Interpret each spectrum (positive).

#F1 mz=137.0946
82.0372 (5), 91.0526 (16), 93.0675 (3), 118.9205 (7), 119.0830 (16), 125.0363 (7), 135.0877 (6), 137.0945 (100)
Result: Precursor loses H2O to 119.0830, C2H6O to 91.0526. Observed at 123 s.

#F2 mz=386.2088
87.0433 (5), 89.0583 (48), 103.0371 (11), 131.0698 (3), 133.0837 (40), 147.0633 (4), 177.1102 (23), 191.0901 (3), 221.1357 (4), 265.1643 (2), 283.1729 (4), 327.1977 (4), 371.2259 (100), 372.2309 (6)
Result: Likely magnesium adduct ion: MgC13H34N2O9+. Observed at 157 s.

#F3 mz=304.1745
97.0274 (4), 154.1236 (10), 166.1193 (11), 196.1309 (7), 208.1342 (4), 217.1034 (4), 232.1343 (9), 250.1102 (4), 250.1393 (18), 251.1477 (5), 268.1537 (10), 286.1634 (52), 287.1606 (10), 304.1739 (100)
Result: Ion formula probably C14H26NO6+. This scan alone may not settle the call. Observed at 131 s.
Peak assignments: 97.0274 C5H5O2+ | 251.1477 C11H23O6+ (loss of C3H3N) | 268.1537 C14H22NO4+ (loss of 2 H2O) | 286.1634 C14H24NO5+ (loss of H2O) | 304.1739 C14H26NO6+ precursor
Ranked candidates for C14H25NO6 [M+H]+: CC(C)CC1CC(=O)N(CC2(O)OCC(O)C(O)C2O)C1 0.14 | CC(C)CC1CCN(CC2(O)OCC(O)C(O)C2O)C1=O 0.03 | something else 0.83

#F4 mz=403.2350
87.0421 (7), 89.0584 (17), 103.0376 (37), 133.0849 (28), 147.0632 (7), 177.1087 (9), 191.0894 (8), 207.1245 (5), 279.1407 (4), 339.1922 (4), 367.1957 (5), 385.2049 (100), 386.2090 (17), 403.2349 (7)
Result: Likely magnesium adduct ion: MgC14H36N4O6Na+. Observed at 159 s.

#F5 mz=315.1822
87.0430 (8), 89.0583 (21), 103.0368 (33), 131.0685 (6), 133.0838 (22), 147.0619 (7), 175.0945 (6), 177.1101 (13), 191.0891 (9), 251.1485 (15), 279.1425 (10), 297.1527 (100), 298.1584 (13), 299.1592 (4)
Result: Likely magnesium adduct ion: MgC15H31O3S+. Observed at 138 s.

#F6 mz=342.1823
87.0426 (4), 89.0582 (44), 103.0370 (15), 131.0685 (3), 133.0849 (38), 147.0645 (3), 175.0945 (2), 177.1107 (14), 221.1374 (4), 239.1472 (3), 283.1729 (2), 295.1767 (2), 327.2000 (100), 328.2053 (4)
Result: Likely magnesium adduct ion: MgC18H28N3S+. Observed at 149 s.

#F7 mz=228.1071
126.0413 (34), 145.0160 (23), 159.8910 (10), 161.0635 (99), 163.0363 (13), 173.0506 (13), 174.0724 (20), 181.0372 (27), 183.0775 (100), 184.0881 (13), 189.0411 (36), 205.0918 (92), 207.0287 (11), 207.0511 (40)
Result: No confident match or formula. Observed at 162 s.

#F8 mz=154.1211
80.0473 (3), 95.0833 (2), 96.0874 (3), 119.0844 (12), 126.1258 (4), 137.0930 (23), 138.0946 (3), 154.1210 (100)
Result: Precursor loses CO to 126.1258, H2O + NH3 to 119.0844. Observed at 119 s.

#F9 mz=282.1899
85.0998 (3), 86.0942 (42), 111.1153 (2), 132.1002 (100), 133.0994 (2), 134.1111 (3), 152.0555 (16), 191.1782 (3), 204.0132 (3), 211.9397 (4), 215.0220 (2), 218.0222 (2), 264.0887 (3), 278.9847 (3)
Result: Ion formula probably C12H28NO6+. This scan alone may not settle the call. Observed at 31 s.

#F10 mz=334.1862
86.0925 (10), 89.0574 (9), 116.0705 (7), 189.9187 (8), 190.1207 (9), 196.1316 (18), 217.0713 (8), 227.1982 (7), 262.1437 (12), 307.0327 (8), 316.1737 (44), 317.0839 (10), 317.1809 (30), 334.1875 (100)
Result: Ion C15H28NO7+, likely [M+H]+ of C15H27NO7; structure open. This scan alone may not settle the call. Observed at 126 s.
Peak assignments: 116.0705 C5H10NO2+ | 196.1316 C11H18NO2+ | 217.0713 C9H13O6+ | 262.1437 C15H20NO3+ (loss of H8O4) | 316.1737 C15H26NO6+ (loss of H2O) | 334.1875 C15H28NO7+ precursor

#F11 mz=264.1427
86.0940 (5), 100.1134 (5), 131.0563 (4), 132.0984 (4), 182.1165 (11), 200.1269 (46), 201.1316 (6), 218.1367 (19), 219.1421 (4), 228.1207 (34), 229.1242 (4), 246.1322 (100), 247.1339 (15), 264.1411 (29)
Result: Ion C11H22NO6+, likely [M+H]+ of C11H21NO6; structure open. This scan alone may not settle the call. Observed at 31 s.
Peak assignments: 182.1165 C10H16NO2+ (loss of CH6O4) | 200.1269 C10H18NO3+ (loss of CH2O2 + H2O) | 246.1322 C11H20NO5+ (loss of H2O) | 264.1411 C11H22NO6+ precursor
Ranked candidates for C11H21NO6 [M+H]+: CC(C)CC(NCC(=O)C(O)C(O)CO)C(=O)O 0.17 | CC(C)CC(NCC1(O)OCC(O)C1O)C(=O)O (in silico) 0.05 | something else 0.78

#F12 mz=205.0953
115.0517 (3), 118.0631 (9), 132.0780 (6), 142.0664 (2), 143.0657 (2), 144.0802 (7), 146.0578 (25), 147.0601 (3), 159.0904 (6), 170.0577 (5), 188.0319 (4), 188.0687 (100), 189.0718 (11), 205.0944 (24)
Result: Formula candidates: C9H14N2NaO2+ (59% of fragment height); C9H12F3N2+ (26% of fragment height). Precursor loses NH3 to 188.0687. Low-mass fragments fit 144.0802 C10H10N+. Observed at 109 s.

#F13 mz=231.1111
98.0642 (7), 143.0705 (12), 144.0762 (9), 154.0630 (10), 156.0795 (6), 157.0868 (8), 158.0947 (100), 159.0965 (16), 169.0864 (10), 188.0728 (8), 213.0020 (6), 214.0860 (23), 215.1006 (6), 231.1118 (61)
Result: Ion formula C13H15N2O2+; adduct and structure open. This scan alone may not settle the call. Much of the strong signal is not assigned to this ion. Observed at 141 s.

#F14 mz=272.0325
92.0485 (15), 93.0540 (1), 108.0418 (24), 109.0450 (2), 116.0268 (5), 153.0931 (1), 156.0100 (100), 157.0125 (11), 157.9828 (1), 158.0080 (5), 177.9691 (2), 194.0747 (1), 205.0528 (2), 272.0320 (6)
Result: Formula candidates: C9H10N3O5S+ (80% of fragment height). Low-mass fragments fit 92.0485 C6H6N+. Observed at 160 s.

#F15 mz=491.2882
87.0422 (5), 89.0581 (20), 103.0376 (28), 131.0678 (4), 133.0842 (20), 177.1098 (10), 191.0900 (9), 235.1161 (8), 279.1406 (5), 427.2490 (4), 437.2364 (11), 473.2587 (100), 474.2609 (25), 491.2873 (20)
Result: Ion formula probably C28H44O5P+. This spectrum alone may not be enough to confirm it. Observed at 169 s.

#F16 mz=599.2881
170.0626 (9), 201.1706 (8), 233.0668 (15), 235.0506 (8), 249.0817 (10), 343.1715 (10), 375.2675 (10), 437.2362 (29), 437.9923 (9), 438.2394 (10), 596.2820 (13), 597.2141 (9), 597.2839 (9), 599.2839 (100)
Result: Ion formula probably C24H48NaO15+. Another ion of the same compound would help confirm this. Observed at 154 s.

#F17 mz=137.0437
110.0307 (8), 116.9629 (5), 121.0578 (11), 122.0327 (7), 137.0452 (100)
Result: Ion formula probably C4H9O5+. This scan alone may not settle the call. Observed at 32 s.

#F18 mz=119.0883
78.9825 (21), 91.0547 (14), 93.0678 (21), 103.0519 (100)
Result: Ion formula probably C6H15S+. Observed at 53 s.

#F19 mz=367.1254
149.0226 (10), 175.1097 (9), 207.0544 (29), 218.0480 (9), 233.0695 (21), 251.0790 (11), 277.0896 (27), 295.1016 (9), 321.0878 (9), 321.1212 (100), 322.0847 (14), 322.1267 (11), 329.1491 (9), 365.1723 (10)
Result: Unknown. Observed at 137 s.

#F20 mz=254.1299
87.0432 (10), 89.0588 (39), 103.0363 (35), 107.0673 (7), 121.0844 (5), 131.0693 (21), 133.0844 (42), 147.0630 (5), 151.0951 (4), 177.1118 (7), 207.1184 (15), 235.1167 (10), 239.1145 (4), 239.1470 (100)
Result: Unassigned. Observed at 121 s.

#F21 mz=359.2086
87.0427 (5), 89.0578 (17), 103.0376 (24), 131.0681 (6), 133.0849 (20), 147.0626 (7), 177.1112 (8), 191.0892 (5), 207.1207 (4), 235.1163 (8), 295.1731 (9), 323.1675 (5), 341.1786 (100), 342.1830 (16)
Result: Likely magnesium adduct ion: MgC17H35O4S+. Observed at 149 s.

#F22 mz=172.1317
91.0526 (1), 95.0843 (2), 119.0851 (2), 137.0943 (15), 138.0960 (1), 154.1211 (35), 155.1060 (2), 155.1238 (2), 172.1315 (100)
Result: Precursor loses H2O to 154.1211, H2O + NH3 to 137.0943. Observed at 120 s.

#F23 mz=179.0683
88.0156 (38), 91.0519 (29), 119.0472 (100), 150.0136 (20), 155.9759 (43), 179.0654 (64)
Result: Ion formula probably C8H12NaO3+. Observed at 113 s.
Peak assignments: 119.0472 C6H8NaO+ (loss of C2H4O2) | 179.0654 C8H12NaO3+ precursor

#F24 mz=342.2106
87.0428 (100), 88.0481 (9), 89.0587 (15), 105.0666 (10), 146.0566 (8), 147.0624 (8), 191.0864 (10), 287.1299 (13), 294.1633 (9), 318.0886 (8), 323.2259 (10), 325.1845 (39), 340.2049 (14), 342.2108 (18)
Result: Formula candidates: C18H32NO3S+ (33% of fragment height); C14H32NO8+ (37% of fragment height). Precursor loses NH3 to 325.1845. Low-mass fragments fit 89.0587 C4H9O2+, 87.0428 C4H7O2+. Possible markers: 89.0587 (polyethylene glycol unit). Observed at 166 s.

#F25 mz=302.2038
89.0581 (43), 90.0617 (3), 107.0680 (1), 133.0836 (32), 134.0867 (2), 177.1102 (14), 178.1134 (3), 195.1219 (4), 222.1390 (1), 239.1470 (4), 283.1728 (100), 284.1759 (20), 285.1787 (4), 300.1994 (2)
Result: Likely magnesium adduct ion: MgC16H31O2Na+. Observed at 137 s.

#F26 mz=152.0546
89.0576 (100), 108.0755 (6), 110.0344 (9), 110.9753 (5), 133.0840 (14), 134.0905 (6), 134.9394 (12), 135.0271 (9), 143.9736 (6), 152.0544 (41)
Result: Ion formula probably C4H10NO5+. This scan alone may not settle the call. Observed at 33 s.

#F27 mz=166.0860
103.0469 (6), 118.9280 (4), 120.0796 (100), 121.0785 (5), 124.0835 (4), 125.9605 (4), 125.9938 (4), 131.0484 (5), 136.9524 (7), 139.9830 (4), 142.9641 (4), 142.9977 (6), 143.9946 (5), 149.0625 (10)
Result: Likely Phenylalanine, NC(Cc1ccccc1)C(=O)O (C9H11NO2, [M+H]+). Class: Carboxylic acids and derivatives. This scan alone may not settle the call. Observed at 39 s.
Peak assignments: 120.0796 C8H10N+ phenylalanine immonium | 131.0484 C9H7O+ (loss of H2O + NH3)
Ranked candidates for C9H11NO2 [M+H]+: Phenylalanine, NC(Cc1ccccc1)C(=O)O 0.84 | something else 0.16

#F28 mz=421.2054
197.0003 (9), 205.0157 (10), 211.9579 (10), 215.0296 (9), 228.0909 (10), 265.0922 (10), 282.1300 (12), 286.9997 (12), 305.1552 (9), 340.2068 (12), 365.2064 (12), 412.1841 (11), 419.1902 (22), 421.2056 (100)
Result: Ion formula probably C17H34NaO10+. Another ion of the same compound would help confirm this. Observed at 171 s.

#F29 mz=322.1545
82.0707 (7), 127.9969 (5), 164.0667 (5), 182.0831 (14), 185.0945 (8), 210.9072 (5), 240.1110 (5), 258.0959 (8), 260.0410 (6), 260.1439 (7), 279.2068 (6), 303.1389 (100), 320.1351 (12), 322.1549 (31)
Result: Ion formula probably C19H20N3O2+. This scan alone may not settle the call. Observed at 129 s.

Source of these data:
Sample origin: Homo sapiens
MS platform: maXis
Study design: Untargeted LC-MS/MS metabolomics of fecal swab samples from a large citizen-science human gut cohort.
Clinical group: unhealthy (not otherwise specified)
Material: feces
Extract: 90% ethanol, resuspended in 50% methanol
Title: AmericanGut3K dataset
Accession: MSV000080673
